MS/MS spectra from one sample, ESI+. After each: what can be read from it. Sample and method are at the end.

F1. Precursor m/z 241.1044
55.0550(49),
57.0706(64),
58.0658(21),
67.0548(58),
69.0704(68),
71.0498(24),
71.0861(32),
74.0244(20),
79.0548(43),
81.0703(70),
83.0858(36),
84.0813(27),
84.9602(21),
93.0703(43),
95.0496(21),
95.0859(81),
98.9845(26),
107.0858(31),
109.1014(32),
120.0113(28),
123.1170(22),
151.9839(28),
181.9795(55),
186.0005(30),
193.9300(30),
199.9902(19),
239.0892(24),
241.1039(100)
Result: Low-mass fragments fit 109.1014 C8H13+, 95.0859 C7H11+, 83.0858 C6H11+, 81.0703 C6H9+, 79.0548 C6H7+, 74.0244 C2H4NO2+, 71.0861 C5H11+, 71.0498 C4H7O+, 69.0704 C5H9+, 67.0548 C5H7+, 57.0706 C4H9+, 55.0550 C4H7+. Eluted at 1.8 min.

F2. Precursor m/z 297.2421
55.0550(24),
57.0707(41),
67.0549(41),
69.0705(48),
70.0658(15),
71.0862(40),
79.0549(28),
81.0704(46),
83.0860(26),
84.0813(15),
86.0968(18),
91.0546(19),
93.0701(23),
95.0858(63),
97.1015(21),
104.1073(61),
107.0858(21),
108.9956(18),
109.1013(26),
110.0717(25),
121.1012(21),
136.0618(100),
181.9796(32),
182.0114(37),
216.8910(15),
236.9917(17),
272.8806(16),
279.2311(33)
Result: Low-mass fragments fit 121.1012 C9H13+, 109.1013 C8H13+, 107.0858 C8H11+, 104.1073 C5H14NO+, 97.1015 C7H13+, 95.0858 C7H11+, 93.0701 C7H9+, 91.0546 C7H7+, 86.0968 C5H12N+, 84.0813 C5H10N+, 83.0860 C6H11+, 81.0704 C6H9+, 79.0549 C6H7+, 71.0862 C5H11+, 70.0658 C4H8N+, 69.0705 C5H9+, 67.0549 C5H7+, 57.0707 C4H9+, 55.0550 C4H7+. Eluted at 1.8 min.

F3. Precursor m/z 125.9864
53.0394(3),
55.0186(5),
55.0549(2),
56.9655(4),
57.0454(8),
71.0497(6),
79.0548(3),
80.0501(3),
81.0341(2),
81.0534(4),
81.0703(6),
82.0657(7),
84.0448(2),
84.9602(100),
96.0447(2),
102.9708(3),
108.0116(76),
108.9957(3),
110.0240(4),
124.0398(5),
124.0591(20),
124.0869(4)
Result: No annotation. Eluted at 1.8 min.

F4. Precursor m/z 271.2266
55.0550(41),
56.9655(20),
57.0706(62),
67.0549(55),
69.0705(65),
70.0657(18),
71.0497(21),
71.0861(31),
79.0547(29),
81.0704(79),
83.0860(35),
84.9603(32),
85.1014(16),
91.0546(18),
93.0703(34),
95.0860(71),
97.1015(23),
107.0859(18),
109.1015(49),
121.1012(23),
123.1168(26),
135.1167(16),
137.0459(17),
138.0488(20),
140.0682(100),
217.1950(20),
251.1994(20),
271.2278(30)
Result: Neutral losses: 3 H2O to 217.1950. Low-mass fragments fit 123.1168 C9H15+, 109.1015 C8H13+, 97.1015 C7H13+, 95.0860 C7H11+, 85.1014 C6H13+, 83.0860 C6H11+, 81.0704 C6H9+, 71.0861 C5H11+, 71.0497 C4H7O+, 70.0657 C4H8N+, 69.0705 C5H9+, 67.0549 C5H7+, 57.0706 C4H9+, 55.0550 C4H7+. Eluted at 1.8 min.

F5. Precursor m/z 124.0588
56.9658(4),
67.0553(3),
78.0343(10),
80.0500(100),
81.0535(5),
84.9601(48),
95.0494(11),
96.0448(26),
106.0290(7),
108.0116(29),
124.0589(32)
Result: No confident match or formula. Eluted at 1.8 min.

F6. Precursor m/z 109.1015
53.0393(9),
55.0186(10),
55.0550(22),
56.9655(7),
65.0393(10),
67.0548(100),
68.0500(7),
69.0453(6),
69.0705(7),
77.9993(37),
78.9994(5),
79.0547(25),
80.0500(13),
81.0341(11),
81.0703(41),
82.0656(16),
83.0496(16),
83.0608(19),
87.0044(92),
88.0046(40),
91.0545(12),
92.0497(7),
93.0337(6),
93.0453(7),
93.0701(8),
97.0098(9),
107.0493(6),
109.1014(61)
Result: Tentative composition C8H13+. This scan alone may not settle the call. Eluted at 1.8 min.

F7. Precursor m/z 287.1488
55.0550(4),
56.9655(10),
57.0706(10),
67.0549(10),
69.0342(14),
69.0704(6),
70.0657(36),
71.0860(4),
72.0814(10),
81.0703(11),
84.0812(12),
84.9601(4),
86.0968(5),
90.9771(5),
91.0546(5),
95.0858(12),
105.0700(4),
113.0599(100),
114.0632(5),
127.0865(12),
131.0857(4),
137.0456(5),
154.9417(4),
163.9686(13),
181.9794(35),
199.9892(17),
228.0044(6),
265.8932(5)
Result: Low-mass fragments fit 95.0858 C7H11+, 86.0968 C5H12N+, 84.0812 C5H10N+, 81.0703 C6H9+, 72.0814 C4H10N+, 70.0657 C4H8N+, 69.0704 C5H9+, 69.0342 C4H5O+, 67.0549 C5H7+, 57.0706 C4H9+. Eluted at 1.8 min.

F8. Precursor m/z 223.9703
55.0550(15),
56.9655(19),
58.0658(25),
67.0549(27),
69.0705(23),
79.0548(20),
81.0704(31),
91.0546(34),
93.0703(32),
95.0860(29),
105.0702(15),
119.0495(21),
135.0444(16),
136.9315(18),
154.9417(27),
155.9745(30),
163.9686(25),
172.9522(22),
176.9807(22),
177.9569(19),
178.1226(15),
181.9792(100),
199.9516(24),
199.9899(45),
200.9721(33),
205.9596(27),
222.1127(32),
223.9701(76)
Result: Neutral losses: H2O to 205.9596. Eluted at 1.8 min.

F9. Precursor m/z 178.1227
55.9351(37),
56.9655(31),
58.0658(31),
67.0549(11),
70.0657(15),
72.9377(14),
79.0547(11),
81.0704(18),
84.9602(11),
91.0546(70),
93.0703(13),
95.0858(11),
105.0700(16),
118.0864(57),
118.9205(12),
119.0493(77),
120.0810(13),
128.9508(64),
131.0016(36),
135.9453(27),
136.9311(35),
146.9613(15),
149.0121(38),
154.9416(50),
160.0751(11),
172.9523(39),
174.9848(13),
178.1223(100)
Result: Ion C11H16NO+, likely [M+H]+ of C11H15NO; structure open. Some main peaks are unassigned, so the spectrum may be mixed. Eluted at 1.8 min.

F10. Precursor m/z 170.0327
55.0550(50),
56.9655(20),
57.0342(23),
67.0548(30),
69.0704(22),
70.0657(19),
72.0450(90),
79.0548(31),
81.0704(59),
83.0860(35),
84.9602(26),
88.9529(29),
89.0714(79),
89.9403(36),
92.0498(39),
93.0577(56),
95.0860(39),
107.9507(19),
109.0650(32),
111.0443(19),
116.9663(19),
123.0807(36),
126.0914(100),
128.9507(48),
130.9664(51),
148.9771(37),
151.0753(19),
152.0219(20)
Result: Neutral losses: H2O to 152.0219. Low-mass fragments fit 89.0714 C3H9N2O+. Eluted at 1.8 min.

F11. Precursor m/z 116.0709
55.0186(3),
55.0550(5) "C4H7+",
58.0658(11) "C3H8N+",
59.0498(3),
59.0736(11),
69.0705(10),
70.0657(100) "C4H8N+",
71.0690(5),
72.0450(3),
72.0814(34) "C4H10N+",
72.9377(2),
74.0242(3),
74.9381(4),
79.0548(2),
86.0717(5),
87.0445(6) "C4H7O2+",
97.0650(3),
114.0664(46),
114.0915(15),
116.0708(25) "precursor"
Result: Ion C5H10NO2+, likely [M+H]+ of C5H9NO2; structure open. Estimated probability 0.86. Eluted at 1.9 min.
Ranked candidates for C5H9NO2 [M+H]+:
  Proline, O=C(O)C1CCCN1 (25%)
  Allylglycine, C=CCC(N)C(=O)O (7%)
  something else (68%)

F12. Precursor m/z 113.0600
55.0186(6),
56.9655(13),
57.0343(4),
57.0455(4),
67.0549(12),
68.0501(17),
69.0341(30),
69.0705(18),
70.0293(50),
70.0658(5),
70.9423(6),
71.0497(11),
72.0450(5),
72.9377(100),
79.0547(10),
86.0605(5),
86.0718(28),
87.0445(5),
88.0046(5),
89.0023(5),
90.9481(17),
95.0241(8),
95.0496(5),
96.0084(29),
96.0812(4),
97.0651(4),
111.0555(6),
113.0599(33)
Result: Tentative composition C6H9O2+. May be an in-source fragment. Eluted at 1.9 min.

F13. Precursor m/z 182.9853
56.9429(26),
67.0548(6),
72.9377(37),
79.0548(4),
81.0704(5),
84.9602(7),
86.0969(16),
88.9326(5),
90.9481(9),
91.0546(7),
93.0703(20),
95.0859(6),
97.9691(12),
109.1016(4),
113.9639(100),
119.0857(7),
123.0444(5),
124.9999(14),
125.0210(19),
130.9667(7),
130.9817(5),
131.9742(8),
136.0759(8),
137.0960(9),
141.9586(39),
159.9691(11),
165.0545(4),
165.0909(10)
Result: Likely inorganic or metal-containing ion. Estimated probability 0.80. Eluted at 1.9 min.

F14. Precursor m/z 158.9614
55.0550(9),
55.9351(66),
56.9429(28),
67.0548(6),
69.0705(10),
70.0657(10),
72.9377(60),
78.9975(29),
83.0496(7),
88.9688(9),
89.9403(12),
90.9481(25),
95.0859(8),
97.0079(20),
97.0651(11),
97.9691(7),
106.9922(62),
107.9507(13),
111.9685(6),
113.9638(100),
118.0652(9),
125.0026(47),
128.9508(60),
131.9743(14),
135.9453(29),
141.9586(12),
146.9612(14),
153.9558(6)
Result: Likely inorganic or metal-containing ion. Estimated probability 0.80. Eluted at 1.9 min.

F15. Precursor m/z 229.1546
55.0549(5) "C4H7+",
56.9655(5),
57.0706(6) "C4H9+",
58.0658(6) "C3H8N+",
60.0816(7) "C3H10N+",
67.0549(9) "C5H7+",
69.0705(9) "C5H9+",
70.0657(35) "C4H8N+",
79.0548(7) "C6H7+",
81.0705(9) "C6H9+",
83.0860(6) "C6H11+",
84.0450(7) "C4H6NO+",
84.9603(5),
86.0969(11) "C5H12N+",
91.0547(5) "C7H7+",
93.0700(6) "C7H9+",
95.0859(8) "C7H11+",
105.0701(9) "C8H9+",
109.1017(5) "C8H13+",
112.0509(5),
116.0710(11) "C5H10NO2+",
136.9313(6),
142.0863(25) "C7H12NO2+",
154.9417(8),
182.1287(14),
187.9969(8),
206.0079(6),
229.1548(100) "precursor"
Result: Tentative composition C11H21N2O3+. Estimated probability 0.78. Eluted at 1.9 min.

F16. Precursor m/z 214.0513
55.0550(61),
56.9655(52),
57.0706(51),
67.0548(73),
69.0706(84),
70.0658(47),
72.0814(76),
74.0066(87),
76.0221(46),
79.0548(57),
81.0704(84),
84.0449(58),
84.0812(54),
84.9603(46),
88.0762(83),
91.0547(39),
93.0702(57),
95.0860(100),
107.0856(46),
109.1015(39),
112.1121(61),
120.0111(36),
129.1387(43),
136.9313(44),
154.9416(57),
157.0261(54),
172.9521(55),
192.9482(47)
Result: Unknown. Eluted at 1.9 min.

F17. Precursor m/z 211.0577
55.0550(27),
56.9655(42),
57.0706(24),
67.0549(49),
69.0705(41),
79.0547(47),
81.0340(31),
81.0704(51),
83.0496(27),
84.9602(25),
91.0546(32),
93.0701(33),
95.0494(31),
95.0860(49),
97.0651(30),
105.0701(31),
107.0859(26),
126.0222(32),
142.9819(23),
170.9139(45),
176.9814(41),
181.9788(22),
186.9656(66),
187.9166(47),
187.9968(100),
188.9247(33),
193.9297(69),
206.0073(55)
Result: Low-mass fragments fit 97.0651 C6H9O+, 95.0494 C6H7O+, 83.0496 C5H7O+, 81.0704 C6H9+, 81.0340 C5H5O+, 79.0547 C6H7+, 69.0705 C5H9+, 67.0549 C5H7+, 57.0706 C4H9+, 55.0550 C4H7+. Eluted at 1.9 min.

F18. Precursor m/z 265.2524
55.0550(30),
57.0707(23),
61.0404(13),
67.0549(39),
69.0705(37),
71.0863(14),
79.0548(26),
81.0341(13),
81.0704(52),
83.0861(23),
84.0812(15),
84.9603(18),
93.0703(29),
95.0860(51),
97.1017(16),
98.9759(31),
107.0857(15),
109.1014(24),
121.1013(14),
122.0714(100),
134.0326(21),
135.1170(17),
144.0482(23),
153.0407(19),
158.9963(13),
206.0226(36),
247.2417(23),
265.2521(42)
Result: Low-mass fragments fit 135.1170 C10H15+, 121.1013 C9H13+, 109.1014 C8H13+, 107.0857 C8H11+, 97.1017 C7H13+, 95.0860 C7H11+, 93.0703 C7H9+, 83.0861 C6H11+, 81.0704 C6H9+, 81.0341 C5H5O+, 79.0548 C6H7+, 71.0863 C5H11+, 69.0705 C5H9+, 67.0549 C5H7+, 57.0707 C4H9+, 55.0550 C4H7+. Eluted at 1.9 min.

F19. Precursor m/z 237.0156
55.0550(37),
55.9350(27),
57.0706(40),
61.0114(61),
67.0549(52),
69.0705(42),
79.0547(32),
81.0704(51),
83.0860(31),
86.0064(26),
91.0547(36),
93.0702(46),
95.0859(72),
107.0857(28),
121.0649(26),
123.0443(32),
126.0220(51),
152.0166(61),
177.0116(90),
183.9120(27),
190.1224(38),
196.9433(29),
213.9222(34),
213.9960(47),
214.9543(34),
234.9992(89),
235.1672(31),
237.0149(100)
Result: Tentative composition C10H9N2OS2+. This scan alone may not settle the call. Eluted at 1.9 min.

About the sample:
Organism or sample type: Mus musculus
MS platform: Q Exactive
Preparation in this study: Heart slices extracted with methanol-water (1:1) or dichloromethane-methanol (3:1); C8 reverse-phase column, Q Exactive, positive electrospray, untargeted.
Study design: Untargeted LC-MS of mouse heart slices, examined for carnitine-related metabolites in positive mode. Slices were extracted with different solvent schemes, and vehicle and carnitine-treated slices plus blanks and pooled QC were run.
This injection: treatment: vehicle; latitude and longitude as deposited: 35.19 N, 97.44 W; method: C8 column, positive mode, Q Exactive; extract: methanol-water (1:1); material: heart slices
Data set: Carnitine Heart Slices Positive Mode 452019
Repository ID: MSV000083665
